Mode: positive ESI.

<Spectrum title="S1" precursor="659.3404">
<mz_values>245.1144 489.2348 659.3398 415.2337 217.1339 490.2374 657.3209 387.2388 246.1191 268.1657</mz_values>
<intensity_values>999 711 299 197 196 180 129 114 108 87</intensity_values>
<label>"C11H13N6O+" "" "C32H47N6O9+ (precursor)" "" "C13H17N2O+" "" "" "" "" "C13H22N3O3+"</label>
</Spectrum>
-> Likely CC(NC(=O)C(N)C(C)C)C(=O)N1CCCC1C(=O)NC(Cc1ccccc1)C(=O)N1CCCC1C(=O)NC(CCC(=O)O)C(=O)O or a close isomer (C32H46N6O9, [M+H]+). Estimated probability 0.79. Elutes at 151 s.
Ranked candidates for C32H46N6O9 [M+H]+: CC(NC(=O)C(N)C(C)C)C(=O)N1CCCC1C(=O)NC(Cc1ccccc1)C(=O)N1CCCC1C(=O)NC(CCC(=O)O)C(=O)O, p=0.79; none of these, p=0.21

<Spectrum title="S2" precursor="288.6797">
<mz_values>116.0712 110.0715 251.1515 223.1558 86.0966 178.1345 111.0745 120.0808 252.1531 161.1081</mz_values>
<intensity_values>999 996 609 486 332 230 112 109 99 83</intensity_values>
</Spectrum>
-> Small ions: 86.0966 C5H12N+. Commonly read as 86.0966 (leucine or isoleucine immonium), though other structures fit. Elutes at 151 s.

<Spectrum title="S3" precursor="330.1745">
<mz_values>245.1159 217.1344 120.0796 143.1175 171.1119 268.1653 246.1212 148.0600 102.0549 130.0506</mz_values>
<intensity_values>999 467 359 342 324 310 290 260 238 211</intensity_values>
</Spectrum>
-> Small ions: 102.0549 C4H8NO2+. Elutes at 151 s.

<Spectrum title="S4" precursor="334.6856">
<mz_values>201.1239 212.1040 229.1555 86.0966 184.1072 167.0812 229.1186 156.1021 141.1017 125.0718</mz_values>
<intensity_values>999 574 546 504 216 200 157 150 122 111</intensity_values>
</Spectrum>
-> Small ions: 125.0718 C6H9N2O+, 86.0966 C5H12N+. Commonly read as 86.0966 (leucine or isoleucine immonium), though other structures fit. Elutes at 153 s.

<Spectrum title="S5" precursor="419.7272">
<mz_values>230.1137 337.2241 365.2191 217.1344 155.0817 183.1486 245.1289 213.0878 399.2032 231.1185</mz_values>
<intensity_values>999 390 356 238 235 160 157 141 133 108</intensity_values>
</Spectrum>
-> Unknown. Elutes at 155 s.

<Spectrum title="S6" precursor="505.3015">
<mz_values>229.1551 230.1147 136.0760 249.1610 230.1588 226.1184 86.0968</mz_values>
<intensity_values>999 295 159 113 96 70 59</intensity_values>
<label>"C11H21N2O3+" "" "C8H10NO+" "" "" "C10H16N3O3+" "C5H12N+"</label>
</Spectrum>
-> Ion C26H41N4O6+, likely [M+H]+ of C26H40N4O6; structure open. Estimated probability 0.89. Elutes at 156 s.

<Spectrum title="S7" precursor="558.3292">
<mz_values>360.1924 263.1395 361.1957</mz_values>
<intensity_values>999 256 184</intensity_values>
<label>"C19H26N3O4+" "C14H19N2O3+" ""</label>
</Spectrum>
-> Likely CC(C)C(N)C(=O)NC(C(=O)N1CCCC1C(=O)N1CCCC1C(=O)NC(Cc1ccccc1)C(=O)O)C(C)C or a close isomer (C29H43N5O6, [M+H]+). Class: Polypeptides. Estimated probability 0.78. Elutes at 158 s.
Ranked candidates for C29H43N5O6 [M+H]+: CC(C)C(N)C(=O)NC(C(=O)N1CCCC1C(=O)N1CCCC1C(=O)NC(Cc1ccccc1)C(=O)O)C(C)C, p=0.78; none of these, p=0.22

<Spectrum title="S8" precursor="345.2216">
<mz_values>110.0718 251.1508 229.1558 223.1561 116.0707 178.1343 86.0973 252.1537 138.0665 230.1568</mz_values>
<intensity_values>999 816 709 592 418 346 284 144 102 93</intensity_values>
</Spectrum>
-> Reads as magnesium adduct ion (MgC13H34N2O5Na+). Estimated probability 0.51. Elutes at 158 s.

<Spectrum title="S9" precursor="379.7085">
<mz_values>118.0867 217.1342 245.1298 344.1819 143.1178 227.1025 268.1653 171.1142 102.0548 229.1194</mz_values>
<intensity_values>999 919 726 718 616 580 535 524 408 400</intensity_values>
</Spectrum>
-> Small ions: 118.0867 C5H12NO2+, 102.0548 C4H8NO2+. Elutes at 159 s.

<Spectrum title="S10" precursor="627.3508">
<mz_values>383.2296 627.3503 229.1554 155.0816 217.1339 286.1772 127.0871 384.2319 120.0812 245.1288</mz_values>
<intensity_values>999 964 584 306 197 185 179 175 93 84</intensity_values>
<label>"" "C32H47N6O7+ (precursor)" "C11H21N2O3+" "C7H11N2O2+" "C13H17N2O+" "" "C6H11N2O+" "" "C8H10N+" "C14H17N2O2+"</label>
</Spectrum>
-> Likely Isoleucine, L-prolyl-phenylalanyl-prolylglycyl-prolyl-, CCC(C)C(NC(=O)C1CCCN1C(=O)CNC(=O)C1CCCN1C(=O)C(Cc1ccccc1)NC(=O)C1CCCN1)C(=O)O or a close isomer (C32H46N6O7, [M+H]+). Class: Polypeptides. Estimated probability 0.71. Elutes at 159 s.
Ranked candidates for C32H46N6O7 [M+H]+: Isoleucine, L-prolyl-phenylalanyl-prolylglycyl-prolyl-, CCC(C)C(NC(=O)C1CCCN1C(=O)CNC(=O)C1CCCN1C(=O)C(Cc1ccccc1)NC(=O)C1CCCN1)C(=O)O, p=0.71; CC(C)CC(NC(=O)C1CCCN1C(=O)CNC(=O)C1CCCN1C(=O)C(Cc1ccccc1)NC(=O)C1CCCN1)C(=O)O (in silico), p=0.03; none of these, p=0.26

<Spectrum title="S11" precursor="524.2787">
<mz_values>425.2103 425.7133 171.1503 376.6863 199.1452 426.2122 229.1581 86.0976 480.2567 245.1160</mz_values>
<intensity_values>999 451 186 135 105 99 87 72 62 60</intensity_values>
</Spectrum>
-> No annotation. Elutes at 163 s.

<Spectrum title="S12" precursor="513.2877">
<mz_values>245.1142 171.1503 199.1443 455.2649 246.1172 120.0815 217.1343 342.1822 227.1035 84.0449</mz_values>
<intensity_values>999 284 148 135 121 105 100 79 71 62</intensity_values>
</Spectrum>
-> Small ions: 120.0815 C8H10N+, 84.0449 C4H6NO+. Elutes at 163 s.

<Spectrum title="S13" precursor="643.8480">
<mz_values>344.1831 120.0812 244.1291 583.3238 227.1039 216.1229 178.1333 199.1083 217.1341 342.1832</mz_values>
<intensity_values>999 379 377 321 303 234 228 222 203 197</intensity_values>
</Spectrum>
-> Small ions: 120.0812 C8H10N+. Commonly read as 120.0812 (phenylalanine immonium), though other structures fit. Elutes at 165 s.

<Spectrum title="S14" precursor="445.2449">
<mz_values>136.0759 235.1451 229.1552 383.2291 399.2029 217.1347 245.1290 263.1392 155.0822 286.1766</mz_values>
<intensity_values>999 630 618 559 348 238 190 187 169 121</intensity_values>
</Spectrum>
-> Losses from the precursor: C2H6O to 399.2029. Small ions: 136.0759 C8H10NO+. Commonly read as 136.0759 (tyrosine immonium), though other structures fit. Elutes at 166 s.

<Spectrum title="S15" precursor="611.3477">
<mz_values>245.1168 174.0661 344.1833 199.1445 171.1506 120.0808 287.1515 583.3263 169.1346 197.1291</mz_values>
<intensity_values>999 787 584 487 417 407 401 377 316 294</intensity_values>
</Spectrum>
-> Small ions: 120.0808 C8H10N+. Commonly read as 120.0808 (phenylalanine immonium), though other structures fit. Elutes at 170 s.

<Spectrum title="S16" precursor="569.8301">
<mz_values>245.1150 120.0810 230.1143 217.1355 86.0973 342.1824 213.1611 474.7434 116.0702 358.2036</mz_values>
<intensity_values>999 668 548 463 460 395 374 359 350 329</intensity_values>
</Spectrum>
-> Small ions: 120.0810 C8H10N+, 116.0702 C5H10NO2+, 86.0973 C5H12N+. Commonly read as 120.0810 (phenylalanine immonium), 86.0973 (leucine or isoleucine immonium), though other structures fit. Elutes at 170 s.

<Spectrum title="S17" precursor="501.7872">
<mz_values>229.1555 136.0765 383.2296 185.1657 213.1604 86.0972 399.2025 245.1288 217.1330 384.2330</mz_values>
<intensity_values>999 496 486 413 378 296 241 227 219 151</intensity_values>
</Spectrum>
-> Small ions: 136.0765 C8H10NO+, 86.0972 C5H12N+. Commonly read as 136.0765 (tyrosine immonium), 86.0972 (leucine or isoleucine immonium), though other structures fit. Elutes at 170 s.

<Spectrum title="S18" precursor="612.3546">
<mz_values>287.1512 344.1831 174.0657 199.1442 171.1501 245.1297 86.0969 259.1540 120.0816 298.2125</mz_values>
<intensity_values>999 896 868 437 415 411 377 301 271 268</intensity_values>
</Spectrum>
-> Small ions: 120.0816 C8H10N+, 86.0969 C5H12N+. Commonly read as 120.0816 (phenylalanine immonium), 86.0969 (leucine or isoleucine immonium), though other structures fit. Elutes at 172 s.

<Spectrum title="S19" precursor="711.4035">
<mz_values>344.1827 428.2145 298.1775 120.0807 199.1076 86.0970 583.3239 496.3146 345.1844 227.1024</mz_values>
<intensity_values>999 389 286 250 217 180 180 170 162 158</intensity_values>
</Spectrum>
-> Small ions: 120.0807 C8H10N+, 86.0970 C5H12N+. Commonly read as 120.0807 (phenylalanine immonium), 86.0970 (leucine or isoleucine immonium), though other structures fit. Elutes at 172 s.

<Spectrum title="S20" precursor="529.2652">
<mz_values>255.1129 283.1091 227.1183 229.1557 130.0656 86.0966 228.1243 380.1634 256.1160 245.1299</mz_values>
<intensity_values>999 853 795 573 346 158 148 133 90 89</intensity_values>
<label>"C15H15N2O2+" "" "C14H15N2O+" "C11H21N2O3+" "C9H8N+" "C5H12N+" "" "C26H22NO2+" "" "C19H17+"</label>
</Spectrum>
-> Tentative composition C27H37N4O7+. This ion alone may not settle the call. Estimated probability 0.90. Elutes at 180 s.

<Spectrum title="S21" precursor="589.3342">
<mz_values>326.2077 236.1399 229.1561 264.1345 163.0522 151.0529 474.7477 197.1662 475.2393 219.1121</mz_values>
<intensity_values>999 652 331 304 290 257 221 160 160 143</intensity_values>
<label>"C16H28N3O4+" "" "C14H19N3+•" "C13H18N3O3+" "" "C12H7+" "" "" "C25H35N2O7+" "C12H15N2O2+"</label>
</Spectrum>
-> Ion C29H45N6O7+, likely [M+H]+ of C29H44N6O7; structure open. This scan alone may not settle the call. Estimated probability 0.80. Elutes at 180 s.

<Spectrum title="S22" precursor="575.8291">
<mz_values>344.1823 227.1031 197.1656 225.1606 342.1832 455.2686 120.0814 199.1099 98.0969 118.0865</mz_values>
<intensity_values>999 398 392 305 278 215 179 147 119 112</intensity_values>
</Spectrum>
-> Small ions: 120.0814 C8H10N+, 118.0865 C5H12NO2+, 98.0969 C6H12N+. Commonly read as 120.0814 (phenylalanine immonium), though other structures fit. Elutes at 181 s.

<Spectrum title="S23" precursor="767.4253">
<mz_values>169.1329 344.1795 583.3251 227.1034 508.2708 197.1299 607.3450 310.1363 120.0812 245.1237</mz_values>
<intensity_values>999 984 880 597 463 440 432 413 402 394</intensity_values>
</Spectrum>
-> Small ions: 120.0812 C8H10N+. Commonly read as 120.0812 (phenylalanine immonium), though other structures fit. Elutes at 181 s.

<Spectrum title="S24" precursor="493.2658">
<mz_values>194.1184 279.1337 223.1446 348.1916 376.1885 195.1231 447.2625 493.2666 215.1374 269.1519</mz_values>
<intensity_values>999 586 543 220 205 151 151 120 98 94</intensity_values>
<label>"C11H16NO2+" "C14H19N2O4+" "C12H19N2O2+" "C18H26N3O4+" "" "" "" "C24H37N4O7+ (precursor)" "C10H19N2O3+" "C18H21O2+"</label>
</Spectrum>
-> Ion C24H37N4O7+, likely [M+H]+ of C24H36N4O7; structure open. Estimated probability 0.86. Elutes at 182 s.

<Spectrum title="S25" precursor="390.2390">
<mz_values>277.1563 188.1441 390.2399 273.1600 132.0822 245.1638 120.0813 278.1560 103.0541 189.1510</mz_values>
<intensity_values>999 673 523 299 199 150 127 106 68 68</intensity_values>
<label>"" "C13H18N+" "C21H32N3O4+ (precursor)" "C16H21N2O2+" "" "C15H21N2O+" "C8H10N+" "" "C8H7+" ""</label>
</Spectrum>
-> Tentative composition C21H32N3O4+. Estimated probability 0.78. Elutes at 183 s.

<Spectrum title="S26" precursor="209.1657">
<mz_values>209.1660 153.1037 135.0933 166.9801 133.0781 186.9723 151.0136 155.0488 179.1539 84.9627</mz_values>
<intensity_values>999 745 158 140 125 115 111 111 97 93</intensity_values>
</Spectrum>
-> The ion is C12H21N2O+. This scan alone may not settle the call. Elutes at 184 s.

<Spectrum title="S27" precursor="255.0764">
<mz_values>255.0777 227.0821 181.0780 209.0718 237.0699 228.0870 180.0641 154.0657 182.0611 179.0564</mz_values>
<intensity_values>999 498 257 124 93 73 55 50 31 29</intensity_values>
<label>"C14H11N2O3+ (precursor)" "C13H11N2O2+ (loss of CO)" "" "C13H9N2O+ (loss of CH2O2)" "" "" "" "C11H8N+" "" ""</label>
</Spectrum>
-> Ion C14H11N2O3+, likely [M+H]+ of C14H10N2O3; structure open. This scan alone may not settle the call. Estimated probability 0.80. Elutes at 187 s.

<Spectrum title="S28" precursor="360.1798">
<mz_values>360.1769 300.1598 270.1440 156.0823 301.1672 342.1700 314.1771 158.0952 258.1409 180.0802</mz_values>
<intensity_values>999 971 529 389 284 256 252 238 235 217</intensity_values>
<label>"C20H26NO5+ (precursor)" "C18H22NO3+ (loss of C2H4O2)" "C14H22O5+•" "" "C18H23NO3+•" "C20H24NO4+ (loss of H2O)" "" "C11H12N+" "" "C13H10N+"</label>
</Spectrum>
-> Tentative composition C20H26NO5+. Estimated probability 0.81. Elutes at 189 s.

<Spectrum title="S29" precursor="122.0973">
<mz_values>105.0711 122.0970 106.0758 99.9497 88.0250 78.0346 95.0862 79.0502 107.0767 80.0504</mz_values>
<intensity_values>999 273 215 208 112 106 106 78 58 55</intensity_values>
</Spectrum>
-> Tentative composition C8H12N+. This scan alone may not settle the call. Elutes at 190 s.

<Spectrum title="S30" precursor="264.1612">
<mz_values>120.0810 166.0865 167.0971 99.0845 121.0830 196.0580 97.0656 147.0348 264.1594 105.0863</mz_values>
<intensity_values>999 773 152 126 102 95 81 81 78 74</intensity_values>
<label>"C8H10N+" "C9H12NO2+ (loss of C6H10O)" "" "" "" "" "C6H9O+" "" "C15H22NO3+ (precursor)" ""</label>
</Spectrum>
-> Ion C15H22NO3+, likely [M+H]+ of C15H21NO3; structure open. Class: Carboxylic acids and derivatives. This scan alone may not settle the call. Estimated probability 0.91. Elutes at 194 s.
Ranked candidates for C15H21NO3 [M+H]+: Phe-C6:0, CCCCCC(=O)NC(Cc1ccccc1)C(=O)O, p=0.17; 2-(4-methylpentanoylamino)-3-phenylpropanoic acid, CC(C)CCC(=O)NC(Cc1ccccc1)C(=O)O, p=0.09; none of these, p=0.74

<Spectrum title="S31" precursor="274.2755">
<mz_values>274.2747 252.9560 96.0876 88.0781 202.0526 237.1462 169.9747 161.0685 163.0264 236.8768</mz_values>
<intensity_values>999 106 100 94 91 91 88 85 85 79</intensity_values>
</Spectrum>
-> Tentative composition C16H36NO2+. This scan alone may not settle the call. Elutes at 204 s.

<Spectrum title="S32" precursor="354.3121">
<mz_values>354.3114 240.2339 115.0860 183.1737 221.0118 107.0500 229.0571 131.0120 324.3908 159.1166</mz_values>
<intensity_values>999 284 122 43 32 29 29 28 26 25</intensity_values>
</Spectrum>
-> Small ions: 115.0860 C5H11N2O+, 107.0500 C7H7O+. Elutes at 206 s.

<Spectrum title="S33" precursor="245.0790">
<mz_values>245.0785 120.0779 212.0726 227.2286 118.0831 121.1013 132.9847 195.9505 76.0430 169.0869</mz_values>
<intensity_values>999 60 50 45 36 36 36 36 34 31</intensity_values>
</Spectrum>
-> Tentative composition C12H14NaO4+. This scan alone may not settle the call. Elutes at 211 s.

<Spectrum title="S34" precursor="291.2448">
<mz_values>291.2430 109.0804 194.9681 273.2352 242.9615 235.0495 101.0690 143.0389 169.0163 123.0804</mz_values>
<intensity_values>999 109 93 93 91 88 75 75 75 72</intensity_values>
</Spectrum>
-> Tentative composition C18H31N2O+. This scan alone may not settle the call. Elutes at 218 s.

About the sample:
Organism listed for the study: Homo sapiens
Instrument: maXis
Study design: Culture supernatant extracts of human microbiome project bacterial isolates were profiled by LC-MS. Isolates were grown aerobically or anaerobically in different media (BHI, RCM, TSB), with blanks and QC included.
Sample: material: culture supernatant; medium: tryptic soy broth; strain: Clostridium sp. MSTE9; extract: SPE, 100% methanol elution; setting: anaerobic; method: C18 reverse phase, positive ESI, maXis Impact HD
Data set: HMP cultures full set
Accession: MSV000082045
